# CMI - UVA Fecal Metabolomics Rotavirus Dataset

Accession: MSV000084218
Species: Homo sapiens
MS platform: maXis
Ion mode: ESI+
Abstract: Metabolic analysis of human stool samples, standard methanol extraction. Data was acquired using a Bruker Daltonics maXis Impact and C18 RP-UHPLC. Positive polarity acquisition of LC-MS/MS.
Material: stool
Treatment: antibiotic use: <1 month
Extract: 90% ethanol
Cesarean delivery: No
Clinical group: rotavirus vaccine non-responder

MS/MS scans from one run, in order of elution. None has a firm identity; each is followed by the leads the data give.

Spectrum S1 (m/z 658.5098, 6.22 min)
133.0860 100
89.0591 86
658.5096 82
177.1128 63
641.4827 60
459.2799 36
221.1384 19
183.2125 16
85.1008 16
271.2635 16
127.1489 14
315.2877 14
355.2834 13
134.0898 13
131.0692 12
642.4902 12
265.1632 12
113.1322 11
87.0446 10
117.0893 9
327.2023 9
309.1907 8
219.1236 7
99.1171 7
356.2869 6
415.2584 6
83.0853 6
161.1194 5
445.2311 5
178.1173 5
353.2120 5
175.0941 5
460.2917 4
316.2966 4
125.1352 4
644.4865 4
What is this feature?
[M+NH4]+ of C33H68O11; a weak lead is C13-Alcohol-10-ethoxylate, CCCCCCCCCCCCCOCCOCCOCCOCCOCCOCCOCCOCCOCCOCCO or something close to it.
Fragment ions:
  m/z 83.0853 C6H11+
  m/z 85.1008 C6H13+
  m/z 87.0446 C4H7O2+
  m/z 89.0591 C4H9O2+
  m/z 99.1171 C7H15+
  m/z 113.1322 C8H17+
  m/z 127.1489 C9H19+
  m/z 133.0860 C6H13O3+
  m/z 177.1128 C8H17O4+
  m/z 219.1236 C10H19O5+
  m/z 221.1384 C10H21O5+
  m/z 271.2635 C17H35O2+
  m/z 309.1907 C14H29O7+
  m/z 327.2023 C14H31O8+
  m/z 355.2834 C21H39O4+
  m/z 459.2799 C20H43O11+
  m/z 641.4827 C33H69O11+ (NH3 lost)
  m/z 658.5096 C33H72NO11+ (precursor)
Possible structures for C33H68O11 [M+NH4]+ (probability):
  C13-Alcohol-10-ethoxylate, CCCCCCCCCCCCCOCCOCCOCCOCCOCCOCCOCCOCCOCCOCCO: 40%
  CC(C)CCCCCCCCCCOCCOCCOCCOCCOCCOCCOCCOCCOCCOCCO: 7%
  none of these: 53%

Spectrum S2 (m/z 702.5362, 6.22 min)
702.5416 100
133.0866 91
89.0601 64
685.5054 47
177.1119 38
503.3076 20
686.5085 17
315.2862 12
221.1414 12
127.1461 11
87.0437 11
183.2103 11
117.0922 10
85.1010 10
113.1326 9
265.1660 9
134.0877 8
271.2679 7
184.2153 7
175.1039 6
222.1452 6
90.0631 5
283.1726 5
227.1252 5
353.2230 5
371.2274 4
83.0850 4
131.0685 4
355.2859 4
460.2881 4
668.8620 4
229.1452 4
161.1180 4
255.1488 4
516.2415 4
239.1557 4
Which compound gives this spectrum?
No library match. Formula: undetermined. Small ions: 133.0866 C6H13O3+, 113.1326 C8H17+, 89.0601 C4H9O2+, 87.0437 C4H7O2+, 85.1010 C6H13+. Possible markers: 133.0866 (polyethylene glycol unit), 89.0601 (polyethylene glycol unit).

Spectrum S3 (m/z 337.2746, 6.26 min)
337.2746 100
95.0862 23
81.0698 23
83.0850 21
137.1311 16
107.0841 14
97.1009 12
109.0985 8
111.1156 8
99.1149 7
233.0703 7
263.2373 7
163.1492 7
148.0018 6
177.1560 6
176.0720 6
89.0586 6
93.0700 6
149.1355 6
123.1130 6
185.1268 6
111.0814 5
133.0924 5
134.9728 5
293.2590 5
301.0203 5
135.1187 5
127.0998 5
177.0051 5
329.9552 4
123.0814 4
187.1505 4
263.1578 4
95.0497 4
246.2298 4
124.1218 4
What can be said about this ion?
The ion is C21H37O3+.

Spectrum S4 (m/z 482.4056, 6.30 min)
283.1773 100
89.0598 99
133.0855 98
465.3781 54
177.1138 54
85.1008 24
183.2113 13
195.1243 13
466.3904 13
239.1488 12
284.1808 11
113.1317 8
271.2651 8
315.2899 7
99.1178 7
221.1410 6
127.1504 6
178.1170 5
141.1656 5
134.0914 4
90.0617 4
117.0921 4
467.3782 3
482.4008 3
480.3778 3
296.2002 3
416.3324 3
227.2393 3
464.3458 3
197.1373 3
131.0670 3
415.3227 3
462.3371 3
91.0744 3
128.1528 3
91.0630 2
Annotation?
Likely formula C25H52O7 ([M+NH4]+, ion C25H56NO7+). Likely class: Organooxygen compounds. A better scan would help confirm this.
Fragment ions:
  m/z 85.1008 C6H13+
  m/z 99.1178 C7H15+
  m/z 113.1317 C8H17+
  m/z 183.2113 C13H27+
  m/z 239.1488 C10H23O6+
  m/z 465.3781 C25H53O7+ (NH3 lost)
  m/z 482.4008 C25H56NO7+ (precursor)
Possible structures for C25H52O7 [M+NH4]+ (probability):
  CCCCCCCCCCCCCOCCOCCOCCOCCOCCOCCO: 20%
  CCCCCCCCCCCC(C)OCCOCCOCCOCCOCCOCCO (in silico): 9%
  none of these: 71%

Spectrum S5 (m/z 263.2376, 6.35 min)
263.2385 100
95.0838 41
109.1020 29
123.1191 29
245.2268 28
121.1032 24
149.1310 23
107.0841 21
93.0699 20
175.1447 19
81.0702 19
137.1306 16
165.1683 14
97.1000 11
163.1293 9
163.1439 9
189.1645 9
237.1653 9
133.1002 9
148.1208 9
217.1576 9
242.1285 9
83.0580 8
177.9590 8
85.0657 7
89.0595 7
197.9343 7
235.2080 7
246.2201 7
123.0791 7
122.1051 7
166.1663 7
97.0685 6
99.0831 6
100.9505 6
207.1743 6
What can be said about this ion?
The ion is C18H31O+.

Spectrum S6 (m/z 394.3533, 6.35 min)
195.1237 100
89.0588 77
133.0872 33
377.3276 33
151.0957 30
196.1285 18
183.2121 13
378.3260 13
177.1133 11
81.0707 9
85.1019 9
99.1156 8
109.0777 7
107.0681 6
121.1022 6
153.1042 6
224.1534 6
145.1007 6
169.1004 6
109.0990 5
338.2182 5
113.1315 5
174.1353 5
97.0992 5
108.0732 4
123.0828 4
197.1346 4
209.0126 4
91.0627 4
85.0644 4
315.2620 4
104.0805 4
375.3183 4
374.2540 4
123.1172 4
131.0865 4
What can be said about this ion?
Likely formula C21H44O5 ([M+NH4]+, ion C21H48NO5+). A better scan would help confirm this.
Fragment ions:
  m/z 81.0707 C6H9+
  m/z 85.0644 C5H9O+
  m/z 85.1019 C6H13+
  m/z 121.1022 C9H13+
  m/z 145.1007 C11H13+
  m/z 151.0957 C6H15O4+
  m/z 195.1237 C8H19O5+
  m/z 377.3276 C21H45O5+ (NH3 lost)
Possible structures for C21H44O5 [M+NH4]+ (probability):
  2-[2-[2-(2-tridecoxyethoxy)ethoxy]ethoxy]ethanol, CCCCCCCCCCCCCOCCOCCOCCOCCO: 12%
  2-[2-[2-(2-tridecan-7-yloxyethoxy)ethoxy]ethoxy]ethanol, CCCCCCC(CCCCCC)OCCOCCOCCOCCO: 6%
  CCCCCCCCCCCC(C)OCCOCCOCCOCCO (in silico): 4%
  none of these: 78%

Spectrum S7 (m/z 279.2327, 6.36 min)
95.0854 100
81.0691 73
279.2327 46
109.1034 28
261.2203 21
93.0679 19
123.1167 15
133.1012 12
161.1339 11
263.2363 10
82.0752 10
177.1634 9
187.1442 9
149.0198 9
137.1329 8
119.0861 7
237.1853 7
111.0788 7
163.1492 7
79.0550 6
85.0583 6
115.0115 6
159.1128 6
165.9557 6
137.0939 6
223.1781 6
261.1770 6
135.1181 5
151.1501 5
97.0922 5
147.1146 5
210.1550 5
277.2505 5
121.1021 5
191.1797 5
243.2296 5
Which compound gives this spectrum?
The ion is C18H31O2+. A better scan would help confirm this.
Fragment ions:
  m/z 79.0550 C6H7+
  m/z 81.0691 C6H9+
  m/z 95.0854 C7H11+
  m/z 119.0861 C9H11+
  m/z 121.1021 C9H13+
  m/z 123.1167 C9H15+
  m/z 133.1012 C10H13+
  m/z 137.1329 C10H17+
  m/z 163.1492 C12H19+
  m/z 177.1634 C13H21+
  m/z 191.1797 C14H23+ (C4H8O2 lost)
  m/z 237.1853 C15H25O2+ (C3H6 lost)
  m/z 279.2327 C18H31O2+ (precursor)

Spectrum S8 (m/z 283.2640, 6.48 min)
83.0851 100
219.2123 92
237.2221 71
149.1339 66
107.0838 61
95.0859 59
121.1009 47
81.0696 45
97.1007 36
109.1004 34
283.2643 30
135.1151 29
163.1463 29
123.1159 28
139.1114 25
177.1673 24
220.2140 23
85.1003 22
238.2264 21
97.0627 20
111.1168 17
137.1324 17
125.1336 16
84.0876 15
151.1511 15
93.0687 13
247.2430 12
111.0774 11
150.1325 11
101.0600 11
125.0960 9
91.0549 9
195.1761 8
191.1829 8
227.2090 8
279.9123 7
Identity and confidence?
A weak lead: FA 16:1 ethyl ester, C18H34O2, [M+H]+. A better scan would help confirm this.
Fragment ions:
  m/z 81.0696 C6H9+
  m/z 83.0851 C6H11+
  m/z 85.1003 C6H13+
  m/z 91.0549 C7H7+
  m/z 95.0859 C7H11+
  m/z 97.1007 C7H13+
  m/z 101.0600 C5H9O2+
  m/z 109.1004 C8H13+
  m/z 111.1168 C8H15+
  m/z 121.1009 C9H13+
  m/z 125.0960 C8H13O+
  m/z 125.1336 C9H17+
  m/z 137.1324 C10H17+
  m/z 139.1114 C9H15O+
  m/z 237.2221 C16H29O+ (C2H6O lost)
  m/z 247.2430 C18H31+ (2 H2O lost)
  m/z 283.2643 C18H35O2+ (precursor)

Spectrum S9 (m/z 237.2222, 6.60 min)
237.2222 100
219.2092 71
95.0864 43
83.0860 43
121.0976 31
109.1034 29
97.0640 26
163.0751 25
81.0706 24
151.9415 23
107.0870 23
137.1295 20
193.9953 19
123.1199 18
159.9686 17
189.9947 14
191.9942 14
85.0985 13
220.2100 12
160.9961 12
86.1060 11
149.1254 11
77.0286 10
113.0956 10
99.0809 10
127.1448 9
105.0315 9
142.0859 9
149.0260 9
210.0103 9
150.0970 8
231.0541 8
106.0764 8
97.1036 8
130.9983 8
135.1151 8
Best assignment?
The ion is C16H29O+.

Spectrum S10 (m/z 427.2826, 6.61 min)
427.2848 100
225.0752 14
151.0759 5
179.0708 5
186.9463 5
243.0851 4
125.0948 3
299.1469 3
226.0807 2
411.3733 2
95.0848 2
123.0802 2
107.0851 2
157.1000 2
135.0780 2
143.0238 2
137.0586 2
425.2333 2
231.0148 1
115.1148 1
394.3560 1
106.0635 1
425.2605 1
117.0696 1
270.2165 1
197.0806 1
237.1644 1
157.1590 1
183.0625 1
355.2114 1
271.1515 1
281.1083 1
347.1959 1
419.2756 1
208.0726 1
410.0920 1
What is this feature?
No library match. Formula: undetermined. Small ions: 157.1590 C10H21O+, 151.0759 C9H11O2+, 117.0696 C9H9+, 107.0851 C8H11+.

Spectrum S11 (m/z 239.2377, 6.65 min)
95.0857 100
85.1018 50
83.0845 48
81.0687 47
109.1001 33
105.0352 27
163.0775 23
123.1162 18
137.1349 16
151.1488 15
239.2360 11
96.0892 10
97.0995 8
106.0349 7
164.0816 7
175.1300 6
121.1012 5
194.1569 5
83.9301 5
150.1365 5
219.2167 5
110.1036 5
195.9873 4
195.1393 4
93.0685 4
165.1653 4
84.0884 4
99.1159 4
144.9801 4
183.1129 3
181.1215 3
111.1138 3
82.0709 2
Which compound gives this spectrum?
Ion formula probably C16H31O+. A better scan would help confirm this.

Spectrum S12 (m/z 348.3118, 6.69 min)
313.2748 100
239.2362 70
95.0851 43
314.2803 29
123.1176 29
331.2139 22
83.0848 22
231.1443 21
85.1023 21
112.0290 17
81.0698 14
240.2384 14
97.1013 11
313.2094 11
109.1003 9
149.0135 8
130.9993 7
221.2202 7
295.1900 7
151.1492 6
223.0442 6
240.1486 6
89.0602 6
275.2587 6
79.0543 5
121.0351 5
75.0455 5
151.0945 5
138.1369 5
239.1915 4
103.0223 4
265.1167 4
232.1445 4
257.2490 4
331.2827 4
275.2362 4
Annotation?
Likely the lipid MG 16:0 (C19H38O4, [M+NH4]+).
Fragment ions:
  m/z 79.0543 C6H7+
  m/z 81.0698 C6H9+
  m/z 83.0848 C6H11+
  m/z 95.0851 C7H11+
  m/z 97.1013 C7H13+
  m/z 123.1176 C9H15+
  m/z 151.1492 C11H19+
  m/z 239.2362 C16H31O+
  m/z 257.2490 C16H33O2+ (C3H9NO2 lost)
  m/z 275.2587 C16H35O3+ (C3H7NO lost)
  m/z 313.2748 C19H37O3+ (H2O + NH3 lost)

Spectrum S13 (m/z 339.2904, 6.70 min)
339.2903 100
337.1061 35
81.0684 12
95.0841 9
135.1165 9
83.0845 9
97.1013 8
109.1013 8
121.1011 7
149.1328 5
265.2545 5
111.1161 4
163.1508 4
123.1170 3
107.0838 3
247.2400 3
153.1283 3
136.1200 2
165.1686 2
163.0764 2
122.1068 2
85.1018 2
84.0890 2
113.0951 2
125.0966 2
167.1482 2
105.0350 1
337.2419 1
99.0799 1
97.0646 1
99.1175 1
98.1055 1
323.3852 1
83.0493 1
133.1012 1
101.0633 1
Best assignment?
The ion is C21H39O3+. A better scan would help confirm this.

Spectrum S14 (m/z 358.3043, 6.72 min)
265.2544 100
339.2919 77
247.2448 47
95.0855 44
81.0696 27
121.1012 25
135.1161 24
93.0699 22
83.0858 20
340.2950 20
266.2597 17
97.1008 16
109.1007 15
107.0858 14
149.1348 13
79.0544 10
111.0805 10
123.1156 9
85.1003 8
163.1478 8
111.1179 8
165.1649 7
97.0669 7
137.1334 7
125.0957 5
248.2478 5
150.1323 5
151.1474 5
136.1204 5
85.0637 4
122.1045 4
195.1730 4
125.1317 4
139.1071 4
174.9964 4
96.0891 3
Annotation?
The ion is C21H41O4+. The selected precursor is its M+1 isotope peak.

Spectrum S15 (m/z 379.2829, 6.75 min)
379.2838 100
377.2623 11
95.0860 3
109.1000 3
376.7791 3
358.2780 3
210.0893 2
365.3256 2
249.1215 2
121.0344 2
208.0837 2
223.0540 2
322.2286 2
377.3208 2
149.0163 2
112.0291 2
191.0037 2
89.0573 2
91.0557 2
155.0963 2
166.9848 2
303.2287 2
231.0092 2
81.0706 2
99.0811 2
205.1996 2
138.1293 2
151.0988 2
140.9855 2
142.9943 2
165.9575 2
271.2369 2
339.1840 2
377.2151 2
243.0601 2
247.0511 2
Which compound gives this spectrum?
The ion is C21H40NaO4+. Another ion of the same compound would help confirm this.

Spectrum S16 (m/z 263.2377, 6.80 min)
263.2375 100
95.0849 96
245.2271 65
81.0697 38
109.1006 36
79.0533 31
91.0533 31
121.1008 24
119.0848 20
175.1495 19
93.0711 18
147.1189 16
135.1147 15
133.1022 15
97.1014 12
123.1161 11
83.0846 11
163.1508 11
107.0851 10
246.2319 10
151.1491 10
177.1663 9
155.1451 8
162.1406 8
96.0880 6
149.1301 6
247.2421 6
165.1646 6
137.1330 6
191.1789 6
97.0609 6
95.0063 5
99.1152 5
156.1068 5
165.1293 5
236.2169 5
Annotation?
The ion is C18H31O+. A better scan would help confirm this.
Fragment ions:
  m/z 81.0697 C6H9+
  m/z 95.0849 C7H11+
  m/z 97.1014 C7H13+
  m/z 107.0851 C8H11+
  m/z 109.1006 C8H13+
  m/z 119.0848 C9H11+
  m/z 121.1008 C9H13+
  m/z 123.1161 C9H15+
  m/z 133.1022 C10H13+
  m/z 137.1330 C10H17+
  m/z 151.1491 C11H19+
  m/z 165.1646 C12H21+ (C6H10O lost)
  m/z 191.1789 C14H23+ (C4H8O lost)
  m/z 245.2271 C18H29+ (H2O lost)
  m/z 263.2375 C18H31O+ (precursor)
